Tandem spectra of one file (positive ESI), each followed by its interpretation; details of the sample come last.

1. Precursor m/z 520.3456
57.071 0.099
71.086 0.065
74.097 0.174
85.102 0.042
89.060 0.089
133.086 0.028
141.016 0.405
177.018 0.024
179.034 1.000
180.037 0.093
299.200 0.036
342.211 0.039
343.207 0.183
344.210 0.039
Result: Fragments with one fitting formula: 89.060 C4H9O2+, 74.097 C4H12N+, 71.086 C5H11+. No formula scored well. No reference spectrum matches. Observed at 10.4 min.

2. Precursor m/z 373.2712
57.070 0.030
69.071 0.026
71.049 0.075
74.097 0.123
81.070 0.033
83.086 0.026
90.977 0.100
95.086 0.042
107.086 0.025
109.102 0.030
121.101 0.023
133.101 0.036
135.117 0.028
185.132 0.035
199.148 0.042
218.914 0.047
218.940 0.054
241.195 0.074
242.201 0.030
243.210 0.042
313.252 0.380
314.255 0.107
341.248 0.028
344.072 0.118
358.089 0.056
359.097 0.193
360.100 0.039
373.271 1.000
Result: Fragments with one fitting formula: 109.102 C8H13+, 107.086 C8H11+, 95.086 C7H11+, 83.086 C6H11+, 81.070 C6H9+, 74.097 C4H12N+, 71.049 C4H7O+, 57.070 C4H9+. No formula scored well. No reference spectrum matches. Observed at 10.4 min.

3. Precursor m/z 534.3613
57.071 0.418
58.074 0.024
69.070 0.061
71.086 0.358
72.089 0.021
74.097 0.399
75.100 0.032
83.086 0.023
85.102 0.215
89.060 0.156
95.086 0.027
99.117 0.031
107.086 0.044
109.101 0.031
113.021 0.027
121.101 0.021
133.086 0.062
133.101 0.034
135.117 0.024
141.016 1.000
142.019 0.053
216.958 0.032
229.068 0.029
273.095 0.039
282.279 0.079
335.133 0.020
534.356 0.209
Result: Fragments with one fitting formula: 89.060 C4H9O2+, 85.102 C6H13+, 74.097 C4H12N+, 71.086 C5H11+, 69.070 C5H9+. No formula scored well. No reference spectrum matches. Observed at 10.4 min.

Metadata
Source given for the study: environmental samples
MS platform: Q Exactive HF
Preparation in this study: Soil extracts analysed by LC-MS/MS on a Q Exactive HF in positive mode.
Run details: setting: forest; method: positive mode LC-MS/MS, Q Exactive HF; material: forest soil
Title: Tuebingen Forest Soil Meta-Metabolome
Tags: Soil, Meta-Metabolome
